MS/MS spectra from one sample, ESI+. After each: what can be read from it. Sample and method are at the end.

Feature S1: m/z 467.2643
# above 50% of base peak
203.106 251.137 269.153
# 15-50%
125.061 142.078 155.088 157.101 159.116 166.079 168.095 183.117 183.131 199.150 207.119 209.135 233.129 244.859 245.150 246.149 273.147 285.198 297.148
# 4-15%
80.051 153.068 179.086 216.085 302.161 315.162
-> Tentative composition C25H39O8+. This scan alone may not settle the call. Some main peaks are unassigned, so the spectrum may be mixed. Retention 3.3 min.

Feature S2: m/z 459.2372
# above 50% of base peak
81.033 [C5H5O+] 441.226 [C26H33O6+ (loss of H2O)]
# 15-50%
155.095 177.112 199.124 215.105 [C14H15O2+] 221.136 243.149 303.157 [C18H23O4+ (loss of C8H12O3)] 353.212 354.219 [C23H30O3+•] 355.226 [C23H31O3+ (loss of C3H4O4)] 357.279 381.203 [C24H29O4+ (loss of C2H6O3)] 423.211 425.226 457.216
# 4-15%
133.103 135.076 157.097 232.128 257.153 [C17H21O2+] 347.188 382.209 383.183 [C23H27O5+ (loss of C3H8O2)] 405.206 [C26H29O4+ (loss of 3 H2O)] 424.223 [C26H32O5+•] 442.236
-> Likely formula C26H34O7 ([M+H]+, ion C26H35O7+). Retention 3.3 min.
Ranked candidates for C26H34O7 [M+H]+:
- CC1(C)C(O)CC(=O)C2(C)C1CC(O)C1(C)C2CCC2(C)C(c3ccoc3)OC(=O)C3OC321 0.15
- not listed 0.85

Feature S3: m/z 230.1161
# above 50% of base peak
212.107 [C14H14NO+ (loss of H2O)] 230.117 [precursor]
# 15-50%
156.081 184.115 213.107
# 4-15%
86.093 95.054 119.068 128.063 129.064 134.059 [C8H8NO+ (loss of C6H8O)] 141.073 157.081 169.074 170.072 171.101 181.953 185.086 185.113 195.084 211.124
# below 4%
155.074 174.987
-> Composition C14H16NO2+; not identified further. This scan alone may not settle the call. Retention 3.3 min.

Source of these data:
Organism or sample type: Homo sapiens
Instrument: maXis
Extract: methanol-water (1:1)
Method: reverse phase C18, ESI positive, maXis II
Material: feces
Clinical group: healthy
Title: twin study
Keywords: fecal, NAFLD, twins
